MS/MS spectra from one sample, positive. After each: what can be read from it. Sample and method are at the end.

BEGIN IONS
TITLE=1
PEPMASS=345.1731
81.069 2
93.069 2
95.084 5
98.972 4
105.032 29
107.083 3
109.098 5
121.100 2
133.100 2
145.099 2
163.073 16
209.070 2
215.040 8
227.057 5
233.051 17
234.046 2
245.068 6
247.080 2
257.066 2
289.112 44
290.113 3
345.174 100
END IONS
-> Best ion formula, uncertain: C20H25O5+. The call may need more than this one scan. RT 387 s.

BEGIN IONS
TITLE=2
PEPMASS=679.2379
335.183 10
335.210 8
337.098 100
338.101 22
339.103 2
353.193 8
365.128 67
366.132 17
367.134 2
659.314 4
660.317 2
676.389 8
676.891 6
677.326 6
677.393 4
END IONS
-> Ranked ion formulas (unconfirmed): C36H39O13+ 0.23. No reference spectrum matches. RT 394 s.

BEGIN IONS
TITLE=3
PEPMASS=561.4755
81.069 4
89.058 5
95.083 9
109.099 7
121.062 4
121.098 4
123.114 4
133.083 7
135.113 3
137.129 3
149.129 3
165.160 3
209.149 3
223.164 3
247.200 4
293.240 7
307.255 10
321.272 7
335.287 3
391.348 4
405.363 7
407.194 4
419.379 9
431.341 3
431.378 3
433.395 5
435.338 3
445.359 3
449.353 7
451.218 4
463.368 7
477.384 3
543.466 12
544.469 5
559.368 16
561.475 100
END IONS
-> Mass differences fit H2O to 543.466. Fragments with one fitting formula: 89.058 C4H9O2+. Commonly read as 89.058 (polyethylene glycol unit), though other structures fit. No confident formula. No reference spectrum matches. RT 410 s.

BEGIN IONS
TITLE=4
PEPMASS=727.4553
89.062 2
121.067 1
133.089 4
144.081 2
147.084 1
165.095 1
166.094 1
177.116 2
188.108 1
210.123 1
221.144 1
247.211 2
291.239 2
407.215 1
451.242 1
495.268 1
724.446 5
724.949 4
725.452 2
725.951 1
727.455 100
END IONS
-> Best ion formula, uncertain: C37H68NaO12+. Another ion of the same compound would help confirm this. RT 415 s.

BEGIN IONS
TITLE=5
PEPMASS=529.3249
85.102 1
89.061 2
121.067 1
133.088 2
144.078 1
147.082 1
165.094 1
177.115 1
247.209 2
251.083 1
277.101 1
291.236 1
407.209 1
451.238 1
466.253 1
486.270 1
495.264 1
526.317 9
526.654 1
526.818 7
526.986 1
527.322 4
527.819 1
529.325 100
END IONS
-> Best ion formula, uncertain: C26H51NaO7P+. Another ion of the same compound would help confirm this. RT 420 s.

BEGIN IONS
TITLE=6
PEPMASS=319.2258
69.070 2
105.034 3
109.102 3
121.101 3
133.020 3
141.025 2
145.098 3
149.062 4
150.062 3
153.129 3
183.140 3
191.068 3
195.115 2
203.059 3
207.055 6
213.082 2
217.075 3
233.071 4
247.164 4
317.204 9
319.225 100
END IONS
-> Best ion formula, uncertain: C20H31O3+. This scan alone may not settle the call. RT 423 s.

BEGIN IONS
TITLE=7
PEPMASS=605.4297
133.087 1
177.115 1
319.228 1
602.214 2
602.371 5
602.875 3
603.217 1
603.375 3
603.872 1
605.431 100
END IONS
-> Best ion formula, uncertain: C30H62NaO10+. This scan alone may not settle the call. RT 425 s.

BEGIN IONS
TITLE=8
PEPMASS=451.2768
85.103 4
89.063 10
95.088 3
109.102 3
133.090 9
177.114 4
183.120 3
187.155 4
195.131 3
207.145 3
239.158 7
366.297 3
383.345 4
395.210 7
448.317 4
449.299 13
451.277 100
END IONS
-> Fragments with one fitting formula: 109.102 C8H13+, 85.103 C6H13+. No confident formula. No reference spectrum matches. RT 472 s.

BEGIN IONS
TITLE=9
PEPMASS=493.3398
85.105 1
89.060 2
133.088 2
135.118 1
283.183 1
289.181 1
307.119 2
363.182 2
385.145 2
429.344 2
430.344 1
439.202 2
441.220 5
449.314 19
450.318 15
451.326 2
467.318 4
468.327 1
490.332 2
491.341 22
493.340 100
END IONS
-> Fragments with one fitting formula: 135.118 C10H15+, 89.060 C4H9O2+. No confident formula. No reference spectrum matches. RT 482 s.

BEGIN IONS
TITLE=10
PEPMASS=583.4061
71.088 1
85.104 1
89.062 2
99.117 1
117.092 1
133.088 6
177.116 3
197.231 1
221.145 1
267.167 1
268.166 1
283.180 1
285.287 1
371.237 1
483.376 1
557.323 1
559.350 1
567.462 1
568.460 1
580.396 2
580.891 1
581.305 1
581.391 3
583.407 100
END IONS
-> Fragments with one fitting formula: 99.117 C7H15+, 89.062 C4H9O2+. Commonly read as 89.062 (polyethylene glycol unit), though other structures fit. No confident formula. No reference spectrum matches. RT 483 s.

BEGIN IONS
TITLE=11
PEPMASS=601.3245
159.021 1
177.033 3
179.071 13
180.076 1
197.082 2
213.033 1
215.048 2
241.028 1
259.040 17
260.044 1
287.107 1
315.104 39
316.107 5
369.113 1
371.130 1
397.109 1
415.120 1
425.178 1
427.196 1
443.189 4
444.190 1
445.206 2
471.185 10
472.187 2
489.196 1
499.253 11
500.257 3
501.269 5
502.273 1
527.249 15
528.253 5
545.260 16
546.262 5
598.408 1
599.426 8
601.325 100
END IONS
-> Mass differences fit C4H8 to 545.260. Ranked ion formulas (unconfirmed): C30H49O12+ 0.18. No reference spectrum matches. RT 490 s.

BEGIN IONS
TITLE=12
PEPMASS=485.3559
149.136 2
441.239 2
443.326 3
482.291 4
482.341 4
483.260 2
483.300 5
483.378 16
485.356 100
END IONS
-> Best ion formula, uncertain: C29H50NaO4+. Another ion of the same compound would help confirm this. RT 492 s.

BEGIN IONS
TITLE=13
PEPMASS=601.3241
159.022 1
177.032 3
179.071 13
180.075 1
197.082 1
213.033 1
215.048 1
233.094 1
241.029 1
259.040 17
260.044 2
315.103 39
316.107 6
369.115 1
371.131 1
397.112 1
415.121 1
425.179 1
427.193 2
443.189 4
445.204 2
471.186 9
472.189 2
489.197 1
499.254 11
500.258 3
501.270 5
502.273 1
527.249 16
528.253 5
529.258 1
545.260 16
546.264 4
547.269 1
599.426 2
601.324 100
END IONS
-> Mass differences fit C4H8 to 545.260. Ranked ion formulas (unconfirmed): C30H49O12+ 0.31. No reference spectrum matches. RT 493 s.

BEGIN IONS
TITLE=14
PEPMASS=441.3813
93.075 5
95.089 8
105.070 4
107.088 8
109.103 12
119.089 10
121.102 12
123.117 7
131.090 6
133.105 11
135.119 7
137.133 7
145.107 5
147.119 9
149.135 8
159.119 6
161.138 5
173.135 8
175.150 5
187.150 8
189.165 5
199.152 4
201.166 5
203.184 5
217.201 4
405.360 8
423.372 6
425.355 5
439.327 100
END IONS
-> Fragments with one fitting formula: 135.119 C10H15+, 121.102 C9H13+, 109.103 C8H13+. No confident formula. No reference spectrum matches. RT 502 s.

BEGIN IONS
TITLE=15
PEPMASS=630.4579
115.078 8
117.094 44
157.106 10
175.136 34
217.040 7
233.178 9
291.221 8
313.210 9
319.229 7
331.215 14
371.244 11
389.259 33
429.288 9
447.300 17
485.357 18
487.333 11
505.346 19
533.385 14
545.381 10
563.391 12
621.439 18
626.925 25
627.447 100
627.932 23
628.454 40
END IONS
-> Ion formula C32H65NNaO9+; adduct and structure open. Another ion of the same compound would help confirm this. RT 512 s.

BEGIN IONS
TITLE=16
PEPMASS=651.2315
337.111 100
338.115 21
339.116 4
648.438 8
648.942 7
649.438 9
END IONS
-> Ranked ion formulas (unconfirmed): C31H39O15+ 0.19. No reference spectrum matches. RT 520 s.

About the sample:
Acquired on: impact
Study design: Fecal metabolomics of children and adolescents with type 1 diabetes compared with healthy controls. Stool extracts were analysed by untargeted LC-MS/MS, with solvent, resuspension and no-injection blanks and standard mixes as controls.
Run type: blank
Method: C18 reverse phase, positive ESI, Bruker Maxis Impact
Title: SEED Grants - - Fecal
Keywords: GNPS, SEED Grants, Metabolomics, Fecal
